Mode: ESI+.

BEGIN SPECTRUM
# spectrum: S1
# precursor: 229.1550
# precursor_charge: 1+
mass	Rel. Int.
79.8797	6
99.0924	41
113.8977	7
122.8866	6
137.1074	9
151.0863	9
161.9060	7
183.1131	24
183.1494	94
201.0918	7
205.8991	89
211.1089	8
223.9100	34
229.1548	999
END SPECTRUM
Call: Ion C11H21N2O3+, likely [M+H]+ of C11H20N2O3; structure open. Estimated probability 0.72. Eluted at 82 s.
Annotated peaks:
  99.0924: C5H11N2+
  137.1074: C8H13N2+
  151.0863: C8H11N2O+
  183.1131: C9H15N2O2+
  183.1494: C10H19N2O+
  229.1548: C11H21N2O3+ (precursor)

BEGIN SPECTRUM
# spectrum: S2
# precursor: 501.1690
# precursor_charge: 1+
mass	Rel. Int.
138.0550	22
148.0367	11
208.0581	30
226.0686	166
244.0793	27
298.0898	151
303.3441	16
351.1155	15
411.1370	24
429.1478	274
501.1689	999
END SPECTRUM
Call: [M+Na]+ of C19H30N2O12, probably (NAG)(anNAM)-None, CC(=O)NC1C(OC2C3COC(O3)C(NC(C)=O)C2OC(C)C(=O)O)OC(CO)C(O)C1O. Estimated probability 0.77. Eluted at 87 s.
Annotated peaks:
  138.0550: C7H8NO2+
  148.0367: C6H7NNaO2+
  208.0581: C8H11NNaO4+
  226.0686: C8H13NNaO5+
  244.0793: C8H15NNaO6+
  298.0898: C11H17NNaO7+
  429.1478: C16H26N2NaO10+
  501.1689: C19H30N2NaO12+ (precursor)
Possible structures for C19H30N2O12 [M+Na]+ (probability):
  0.77 (NAG)(anNAM)-None, CC(=O)NC1C(OC2C3COC(O3)C(NC(C)=O)C2OC(C)C(=O)O)OC(CO)C(O)C1O
  0.23 none of these

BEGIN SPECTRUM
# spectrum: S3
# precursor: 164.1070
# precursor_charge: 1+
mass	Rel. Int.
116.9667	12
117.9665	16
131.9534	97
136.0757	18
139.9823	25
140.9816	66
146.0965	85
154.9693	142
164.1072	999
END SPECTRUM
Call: Ion C10H14NO+, likely [M+H]+ of C10H13NO; structure open. Eluted at 94 s.

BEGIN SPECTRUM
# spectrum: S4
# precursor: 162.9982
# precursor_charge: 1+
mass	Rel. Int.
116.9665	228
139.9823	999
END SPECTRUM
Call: Reads as inorganic or metal-containing ion. Estimated probability 0.80. Eluted at 94 s.

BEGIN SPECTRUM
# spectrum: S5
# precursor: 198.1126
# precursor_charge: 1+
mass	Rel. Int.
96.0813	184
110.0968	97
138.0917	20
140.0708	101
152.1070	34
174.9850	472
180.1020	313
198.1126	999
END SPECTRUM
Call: Ion C10H16NO3+, likely [M+H]+ of C10H15NO3; structure open. Estimated probability 0.72. Eluted at 101 s.
Annotated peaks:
  96.0813: C6H10N+
  110.0968: C7H12N+
  138.0917: C8H12NO+
  140.0708: C7H10NO2+
  152.1070: C9H14NO+
  180.1020: C10H14NO2+
  198.1126: C10H16NO3+ (precursor)

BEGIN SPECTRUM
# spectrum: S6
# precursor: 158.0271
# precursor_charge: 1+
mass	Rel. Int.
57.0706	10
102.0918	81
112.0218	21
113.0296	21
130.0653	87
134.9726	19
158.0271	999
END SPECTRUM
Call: Neutral losses: CH2O2 to 112.0218. No confident formula. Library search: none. Eluted at 109 s.

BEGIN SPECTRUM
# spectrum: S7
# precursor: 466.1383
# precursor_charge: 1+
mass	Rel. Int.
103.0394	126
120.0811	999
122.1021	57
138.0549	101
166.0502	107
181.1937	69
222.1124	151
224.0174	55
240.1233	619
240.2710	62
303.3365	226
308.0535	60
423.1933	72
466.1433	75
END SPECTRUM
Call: Ion formula probably C18H28NO11S+. Estimated probability 0.65. Eluted at 118 s.
Annotated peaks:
  103.0394: C4H7O3+
  120.0811: C8H10N+
  138.0549: C7H8NO2+
  166.0502: C8H8NO3+
  222.1124: C12H16NO3+
  240.1233: C12H18NO4+
  466.1433: C18H28NO11S+ (precursor)
Possible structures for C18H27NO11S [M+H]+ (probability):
  0.14 NC(Cc1ccccc1)C(=O)OCC(O)COC1OC(CS(=O)(=O)O)C(O)C(O)C1O (in silico)
  0.86 none of these

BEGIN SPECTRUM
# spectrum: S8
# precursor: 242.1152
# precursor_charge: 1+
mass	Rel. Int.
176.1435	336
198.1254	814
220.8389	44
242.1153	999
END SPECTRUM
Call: Ion formula probably C13H17NNaO2+. This ion alone may not settle the call. Estimated probability 0.88. Eluted at 118 s.
Annotated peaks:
  198.1254: C12H17NNa+
  242.1153: C13H17NNaO2+ (precursor)

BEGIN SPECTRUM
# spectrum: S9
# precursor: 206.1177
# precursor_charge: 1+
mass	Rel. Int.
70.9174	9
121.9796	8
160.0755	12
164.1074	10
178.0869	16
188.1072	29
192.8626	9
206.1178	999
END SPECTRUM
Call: Ion C12H16NO2+, likely [M+H]+ of C12H15NO2; structure open. Estimated probability 0.75. Eluted at 120 s.
Annotated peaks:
  160.0755: C10H10NO+
  164.1074: C10H14NO+
  178.0869: C10H12NO2+
  188.1072: C12H14NO+
  206.1178: C12H16NO2+ (precursor)

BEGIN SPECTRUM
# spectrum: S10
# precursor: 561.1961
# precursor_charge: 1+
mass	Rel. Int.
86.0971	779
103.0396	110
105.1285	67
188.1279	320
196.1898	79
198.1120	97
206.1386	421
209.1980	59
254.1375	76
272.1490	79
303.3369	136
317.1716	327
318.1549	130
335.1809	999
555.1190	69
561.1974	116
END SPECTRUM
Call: Ion formula probably C20H37N2O14S+. Estimated probability 0.65. Eluted at 128 s.
Annotated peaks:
  86.0971: C5H12N+
  103.0396: C4H7O3+
  188.1279: C9H18NO3+
  206.1386: C9H20NO4+
  317.1716: C14H25N2O6+
  318.1549: C14H24NO7+
  335.1809: C18H27N2O2S+
  561.1974: C20H37N2O14S+ (precursor)

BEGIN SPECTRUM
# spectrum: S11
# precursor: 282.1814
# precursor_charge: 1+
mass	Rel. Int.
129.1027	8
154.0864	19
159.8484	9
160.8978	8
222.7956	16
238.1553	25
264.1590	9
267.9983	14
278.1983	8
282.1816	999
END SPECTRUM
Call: Ion formula probably C14H24N3O3+. This scan alone may not settle the call. Eluted at 131 s.

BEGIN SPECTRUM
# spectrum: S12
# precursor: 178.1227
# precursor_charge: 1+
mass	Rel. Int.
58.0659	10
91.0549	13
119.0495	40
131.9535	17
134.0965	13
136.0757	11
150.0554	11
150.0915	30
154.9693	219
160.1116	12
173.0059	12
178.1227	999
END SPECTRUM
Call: Ion formula probably C11H16NO+. Eluted at 132 s.

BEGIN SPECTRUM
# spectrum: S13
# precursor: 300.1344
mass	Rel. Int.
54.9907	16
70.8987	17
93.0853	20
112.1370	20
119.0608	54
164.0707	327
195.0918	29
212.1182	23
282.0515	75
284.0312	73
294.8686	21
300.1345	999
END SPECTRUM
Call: Ion formula probably C16H18N3O3+. Estimated probability 0.73. Eluted at 154 s.
Annotated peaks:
  119.0608: C7H7N2+
  164.0707: C9H10NO2+
  195.0918: C13H11N2+
  212.1182: C13H14N3+
  300.1345: C16H18N3O3+ (precursor)

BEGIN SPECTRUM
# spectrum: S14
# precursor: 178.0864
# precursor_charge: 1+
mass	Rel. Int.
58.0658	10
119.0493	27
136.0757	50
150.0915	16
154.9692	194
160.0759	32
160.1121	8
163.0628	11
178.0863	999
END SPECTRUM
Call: Composition C10H12NO2+; not identified further. Eluted at 158 s.

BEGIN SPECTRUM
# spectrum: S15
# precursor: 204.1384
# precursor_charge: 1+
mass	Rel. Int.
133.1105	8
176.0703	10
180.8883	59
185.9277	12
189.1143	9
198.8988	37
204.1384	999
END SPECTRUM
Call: Reads as inorganic or metal-containing ion. Estimated probability 0.80. Eluted at 174 s.

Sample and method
Listed for the study as a whole: Synechococcus, environmental samples
MS platform: Orbitrap QExactive HF
Preparation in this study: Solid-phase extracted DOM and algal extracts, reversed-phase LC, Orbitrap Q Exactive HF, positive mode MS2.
Sample metadata: material: algal extract
Title: DOM Interlab-LCMS 2021 - lab15
